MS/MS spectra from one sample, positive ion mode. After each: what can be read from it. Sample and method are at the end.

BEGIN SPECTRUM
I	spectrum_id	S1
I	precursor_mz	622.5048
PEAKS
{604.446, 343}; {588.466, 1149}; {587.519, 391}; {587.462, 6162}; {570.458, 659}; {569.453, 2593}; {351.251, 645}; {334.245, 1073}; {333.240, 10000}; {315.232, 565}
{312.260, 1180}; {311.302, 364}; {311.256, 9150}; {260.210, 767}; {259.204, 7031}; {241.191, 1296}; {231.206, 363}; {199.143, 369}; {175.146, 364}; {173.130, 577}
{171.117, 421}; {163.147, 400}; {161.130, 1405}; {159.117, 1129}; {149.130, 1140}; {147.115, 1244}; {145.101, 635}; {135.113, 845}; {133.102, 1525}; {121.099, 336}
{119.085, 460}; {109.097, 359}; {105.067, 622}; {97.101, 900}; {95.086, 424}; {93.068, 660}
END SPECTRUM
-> Tentative composition C37H68NO6+. Observed at 959 s.
Annotated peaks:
- 95.086 C7H11+
- 97.101 C7H13+
- 119.085 C9H11+
- 145.101 C11H13+
- 159.117 C12H15+
- 171.117 C13H15+
- 259.204 C18H27O+
- 311.256 C19H35O3+
- 315.232 C21H31O2+
- 333.240 C21H33O3+
- 351.251 C21H35O4+
- 569.453 C37H61O4+ loss of 2 H2O + NH3

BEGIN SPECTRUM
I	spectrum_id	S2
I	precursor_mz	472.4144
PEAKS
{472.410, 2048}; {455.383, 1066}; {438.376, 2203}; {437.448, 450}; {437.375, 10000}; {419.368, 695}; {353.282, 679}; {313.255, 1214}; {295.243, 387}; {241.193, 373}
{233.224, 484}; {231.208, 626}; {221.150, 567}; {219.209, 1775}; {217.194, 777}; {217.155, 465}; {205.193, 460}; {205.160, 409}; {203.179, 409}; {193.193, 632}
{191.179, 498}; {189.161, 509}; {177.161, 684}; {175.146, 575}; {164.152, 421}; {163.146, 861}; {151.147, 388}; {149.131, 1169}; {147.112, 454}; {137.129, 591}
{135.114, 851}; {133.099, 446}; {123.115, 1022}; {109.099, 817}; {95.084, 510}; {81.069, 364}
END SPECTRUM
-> C31H54NO2+; most likely C31H50O2 as [M+NH4]+. No structure assigned. This scan alone may not settle the call. Estimated probability 0.77. Observed at 952 s.
Annotated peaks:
- 191.179 C14H23+
- 203.179 C15H23+
- 217.194 C16H25+
- 437.375 C31H49O+ loss of H2O + NH3
- 472.410 C31H54NO2+ (precursor)

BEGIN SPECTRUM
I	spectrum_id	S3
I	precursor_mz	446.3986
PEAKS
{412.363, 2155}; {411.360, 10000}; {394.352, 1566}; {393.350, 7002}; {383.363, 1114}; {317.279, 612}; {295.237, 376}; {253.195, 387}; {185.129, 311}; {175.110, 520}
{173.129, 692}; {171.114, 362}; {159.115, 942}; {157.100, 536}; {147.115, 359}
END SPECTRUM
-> Precursor loses H2O + NH3 to 411.360. Formula candidates: C29H52NO2+, score 0.35. Observed at 951 s.

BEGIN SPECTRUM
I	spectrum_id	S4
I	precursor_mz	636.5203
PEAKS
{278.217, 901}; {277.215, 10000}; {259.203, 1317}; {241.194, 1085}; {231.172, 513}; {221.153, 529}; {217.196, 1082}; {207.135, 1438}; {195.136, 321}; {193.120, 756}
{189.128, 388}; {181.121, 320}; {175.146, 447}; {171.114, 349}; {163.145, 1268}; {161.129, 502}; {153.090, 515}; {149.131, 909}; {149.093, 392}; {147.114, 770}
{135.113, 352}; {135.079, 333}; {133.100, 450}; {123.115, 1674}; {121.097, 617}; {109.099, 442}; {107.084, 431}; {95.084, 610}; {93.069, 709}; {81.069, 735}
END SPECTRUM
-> C38H70NO6+; most likely C38H66O6 as [M+NH4]+. No structure assigned. This scan alone may not settle the call. Estimated probability 0.90. Observed at 967 s.
Annotated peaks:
- 81.069 C6H9+
- 93.069 C7H9+
- 153.090 C9H13O2+
- 217.196 C16H25+
- 221.153 C14H21O2+
- 241.194 C18H25+
- 277.215 C18H29O2+

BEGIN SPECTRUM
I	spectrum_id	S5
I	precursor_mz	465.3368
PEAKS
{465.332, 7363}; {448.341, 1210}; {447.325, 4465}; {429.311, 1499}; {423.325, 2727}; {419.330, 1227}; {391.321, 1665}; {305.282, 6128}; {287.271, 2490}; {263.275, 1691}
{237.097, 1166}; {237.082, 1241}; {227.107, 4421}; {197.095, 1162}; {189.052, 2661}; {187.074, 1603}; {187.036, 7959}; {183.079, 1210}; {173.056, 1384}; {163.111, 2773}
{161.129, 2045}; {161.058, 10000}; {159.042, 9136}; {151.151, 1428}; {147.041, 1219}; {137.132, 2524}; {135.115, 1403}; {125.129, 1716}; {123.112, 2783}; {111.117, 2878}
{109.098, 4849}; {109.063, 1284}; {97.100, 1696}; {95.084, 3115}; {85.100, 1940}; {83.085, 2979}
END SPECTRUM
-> Precursor loses H2O to 447.325, C2H2O to 423.325, CH2O2 to 419.330. Small ions: 137.132 C10H17+, 111.117 C8H15+, 83.085 C6H11+. Observed at 956 s.

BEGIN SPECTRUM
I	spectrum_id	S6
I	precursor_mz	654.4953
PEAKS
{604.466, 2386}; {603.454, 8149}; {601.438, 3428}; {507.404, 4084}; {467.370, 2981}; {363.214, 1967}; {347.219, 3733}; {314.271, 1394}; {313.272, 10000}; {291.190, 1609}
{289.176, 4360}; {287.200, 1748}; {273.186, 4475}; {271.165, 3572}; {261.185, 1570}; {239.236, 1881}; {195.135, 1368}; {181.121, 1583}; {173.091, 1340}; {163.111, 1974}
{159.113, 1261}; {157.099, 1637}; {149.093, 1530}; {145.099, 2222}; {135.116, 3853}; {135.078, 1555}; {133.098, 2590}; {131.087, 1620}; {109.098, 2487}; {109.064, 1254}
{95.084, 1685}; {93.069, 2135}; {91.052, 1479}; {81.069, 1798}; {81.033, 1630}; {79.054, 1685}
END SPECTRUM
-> Small ions: 163.111 C11H15O+, 159.113 C7H15N2O2+, 135.116 C10H15+, 79.054 C6H7+. Observed at 950 s.

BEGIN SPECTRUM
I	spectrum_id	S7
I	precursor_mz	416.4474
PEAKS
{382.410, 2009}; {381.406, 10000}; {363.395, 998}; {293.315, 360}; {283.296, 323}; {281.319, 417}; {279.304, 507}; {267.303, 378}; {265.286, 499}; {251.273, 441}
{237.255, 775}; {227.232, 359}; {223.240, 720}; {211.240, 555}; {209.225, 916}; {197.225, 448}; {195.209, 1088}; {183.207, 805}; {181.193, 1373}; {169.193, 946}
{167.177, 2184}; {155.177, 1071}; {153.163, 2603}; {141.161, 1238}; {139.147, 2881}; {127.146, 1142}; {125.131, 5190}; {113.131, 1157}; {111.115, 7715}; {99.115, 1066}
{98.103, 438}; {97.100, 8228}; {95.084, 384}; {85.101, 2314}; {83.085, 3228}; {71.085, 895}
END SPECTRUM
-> Small ions: 153.163 C11H21+, 85.101 C6H13+, 83.085 C6H11+, 71.085 C5H11+. Observed at 953 s.

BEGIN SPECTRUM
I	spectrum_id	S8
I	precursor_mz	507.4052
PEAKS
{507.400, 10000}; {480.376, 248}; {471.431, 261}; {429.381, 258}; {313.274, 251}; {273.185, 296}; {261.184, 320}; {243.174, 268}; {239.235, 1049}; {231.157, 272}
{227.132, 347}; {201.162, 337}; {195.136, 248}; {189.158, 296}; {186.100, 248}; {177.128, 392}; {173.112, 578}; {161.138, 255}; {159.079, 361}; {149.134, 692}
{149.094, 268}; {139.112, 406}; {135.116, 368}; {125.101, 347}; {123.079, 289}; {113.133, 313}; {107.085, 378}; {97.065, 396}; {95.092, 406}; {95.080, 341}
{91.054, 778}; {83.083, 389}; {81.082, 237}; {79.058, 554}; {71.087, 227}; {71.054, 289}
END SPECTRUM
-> Small ions: 139.112 C9H15O+, 135.116 C10H15+, 107.085 C8H11+, 97.065 C6H9O+, 91.054 C7H7+. Commonly read as 91.054 (benzyl or tropylium), though other structures fit. Observed at 963 s.

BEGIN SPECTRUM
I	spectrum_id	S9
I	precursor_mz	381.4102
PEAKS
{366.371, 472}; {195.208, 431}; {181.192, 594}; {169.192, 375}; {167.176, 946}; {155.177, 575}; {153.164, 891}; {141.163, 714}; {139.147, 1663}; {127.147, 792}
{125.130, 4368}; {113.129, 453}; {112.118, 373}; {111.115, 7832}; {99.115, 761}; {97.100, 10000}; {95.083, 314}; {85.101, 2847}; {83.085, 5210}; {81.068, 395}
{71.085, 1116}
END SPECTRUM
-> Small ions: 153.164 C11H21+, 141.163 C10H21+, 127.147 C9H19+, 97.100 C7H13+, 85.101 C6H13+, 83.085 C6H11+, 71.085 C5H11+. Observed at 953 s.

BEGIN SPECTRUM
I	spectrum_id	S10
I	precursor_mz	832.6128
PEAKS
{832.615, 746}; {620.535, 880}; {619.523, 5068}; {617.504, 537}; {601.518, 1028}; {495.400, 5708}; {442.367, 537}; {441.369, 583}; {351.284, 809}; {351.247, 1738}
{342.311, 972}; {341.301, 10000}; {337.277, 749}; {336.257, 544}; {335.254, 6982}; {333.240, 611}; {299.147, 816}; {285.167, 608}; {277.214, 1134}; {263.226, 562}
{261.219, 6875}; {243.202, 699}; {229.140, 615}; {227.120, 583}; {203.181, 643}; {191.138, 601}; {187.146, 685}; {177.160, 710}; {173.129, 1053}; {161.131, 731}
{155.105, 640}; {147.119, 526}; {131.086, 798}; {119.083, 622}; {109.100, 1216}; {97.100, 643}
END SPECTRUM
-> Small ions: 161.131 C12H17+, 131.086 C10H11+. Observed at 964 s.

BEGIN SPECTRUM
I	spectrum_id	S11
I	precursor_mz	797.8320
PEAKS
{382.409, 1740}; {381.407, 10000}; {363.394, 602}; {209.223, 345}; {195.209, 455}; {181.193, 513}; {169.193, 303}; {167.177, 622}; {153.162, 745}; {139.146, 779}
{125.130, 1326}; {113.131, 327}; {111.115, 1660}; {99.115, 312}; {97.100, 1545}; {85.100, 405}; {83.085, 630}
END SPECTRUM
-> Tentative composition C52H109O4+. Another ion of the same compound would help confirm this. Estimated probability 0.71. Observed at 956 s.
Annotated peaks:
- 83.085 C6H11+
- 85.100 C6H13+
- 97.100 C7H13+
- 381.407 C26H53O+

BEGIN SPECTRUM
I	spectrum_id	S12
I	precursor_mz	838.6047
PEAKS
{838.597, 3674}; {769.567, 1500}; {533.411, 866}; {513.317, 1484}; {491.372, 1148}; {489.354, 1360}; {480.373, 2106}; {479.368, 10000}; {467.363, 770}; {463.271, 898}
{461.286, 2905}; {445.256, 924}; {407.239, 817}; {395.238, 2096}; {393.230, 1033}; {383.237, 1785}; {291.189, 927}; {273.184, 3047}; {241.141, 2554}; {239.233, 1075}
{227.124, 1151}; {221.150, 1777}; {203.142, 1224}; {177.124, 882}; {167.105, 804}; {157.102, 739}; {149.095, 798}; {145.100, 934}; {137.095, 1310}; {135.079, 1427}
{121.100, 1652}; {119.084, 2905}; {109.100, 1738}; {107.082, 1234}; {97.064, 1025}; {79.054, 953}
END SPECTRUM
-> Small ions: 79.054 C6H7+. Observed at 962 s.

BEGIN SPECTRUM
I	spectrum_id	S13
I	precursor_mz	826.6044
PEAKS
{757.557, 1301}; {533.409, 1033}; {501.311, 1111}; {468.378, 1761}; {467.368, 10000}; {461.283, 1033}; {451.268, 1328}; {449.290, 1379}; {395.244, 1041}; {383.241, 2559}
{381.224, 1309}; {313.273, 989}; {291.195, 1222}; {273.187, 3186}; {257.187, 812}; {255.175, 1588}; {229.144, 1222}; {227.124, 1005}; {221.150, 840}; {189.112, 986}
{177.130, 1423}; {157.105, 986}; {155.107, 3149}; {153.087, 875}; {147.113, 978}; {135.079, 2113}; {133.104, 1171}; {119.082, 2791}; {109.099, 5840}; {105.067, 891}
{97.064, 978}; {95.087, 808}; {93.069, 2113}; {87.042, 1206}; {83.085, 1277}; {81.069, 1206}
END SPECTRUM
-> Small ions: 147.113 C6H15N2O2+, 93.069 C7H9+, 83.085 C6H11+. Observed at 961 s.

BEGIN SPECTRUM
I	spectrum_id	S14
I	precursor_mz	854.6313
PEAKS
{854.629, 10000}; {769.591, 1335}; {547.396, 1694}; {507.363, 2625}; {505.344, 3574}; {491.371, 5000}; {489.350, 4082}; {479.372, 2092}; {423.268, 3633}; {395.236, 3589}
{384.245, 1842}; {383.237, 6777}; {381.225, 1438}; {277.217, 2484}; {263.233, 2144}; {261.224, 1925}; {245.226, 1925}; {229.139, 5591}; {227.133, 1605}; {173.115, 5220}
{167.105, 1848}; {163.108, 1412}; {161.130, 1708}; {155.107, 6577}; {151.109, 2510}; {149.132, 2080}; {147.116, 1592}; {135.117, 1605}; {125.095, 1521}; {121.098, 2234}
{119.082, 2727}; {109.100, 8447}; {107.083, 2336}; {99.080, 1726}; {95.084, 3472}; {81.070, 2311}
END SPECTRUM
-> Small ions: 149.132 C11H17+, 147.116 C11H15+, 135.117 C10H15+, 81.070 C6H9+. Observed at 957 s.

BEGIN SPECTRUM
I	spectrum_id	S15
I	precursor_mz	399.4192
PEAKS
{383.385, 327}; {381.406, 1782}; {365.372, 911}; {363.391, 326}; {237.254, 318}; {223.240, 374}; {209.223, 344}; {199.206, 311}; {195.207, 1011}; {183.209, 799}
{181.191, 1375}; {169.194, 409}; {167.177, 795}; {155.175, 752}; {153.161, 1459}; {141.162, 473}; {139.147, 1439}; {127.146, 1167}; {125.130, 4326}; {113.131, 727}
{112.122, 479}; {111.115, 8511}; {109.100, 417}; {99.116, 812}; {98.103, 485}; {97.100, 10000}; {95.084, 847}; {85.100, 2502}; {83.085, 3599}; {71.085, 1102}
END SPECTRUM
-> Precursor loses H2O to 381.406. Small ions: 83.085 C6H11+, 71.085 C5H11+. Observed at 954 s.

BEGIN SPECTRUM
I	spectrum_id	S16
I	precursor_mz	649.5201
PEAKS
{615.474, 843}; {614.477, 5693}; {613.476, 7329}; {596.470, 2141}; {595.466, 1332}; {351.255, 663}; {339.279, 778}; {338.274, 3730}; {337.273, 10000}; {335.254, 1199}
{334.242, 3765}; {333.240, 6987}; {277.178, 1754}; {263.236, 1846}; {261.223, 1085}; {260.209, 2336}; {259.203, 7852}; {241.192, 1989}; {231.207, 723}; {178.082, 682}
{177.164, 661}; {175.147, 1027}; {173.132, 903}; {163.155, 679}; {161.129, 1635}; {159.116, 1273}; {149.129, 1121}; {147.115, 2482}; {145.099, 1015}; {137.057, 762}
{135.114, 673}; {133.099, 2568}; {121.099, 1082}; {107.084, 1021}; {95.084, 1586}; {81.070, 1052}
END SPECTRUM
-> Small ions: 173.132 C13H17+, 163.155 C6H19N4O+, 159.116 C12H15+, 81.070 C6H9+. Observed at 950 s.

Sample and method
Source: Euphorbia segetalis
Acquired on: Maxis II q-TOF
Preparation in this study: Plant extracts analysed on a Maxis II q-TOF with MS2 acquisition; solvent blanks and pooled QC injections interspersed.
Study: Various plant parts
Tags: Euphorbia, LC-MS
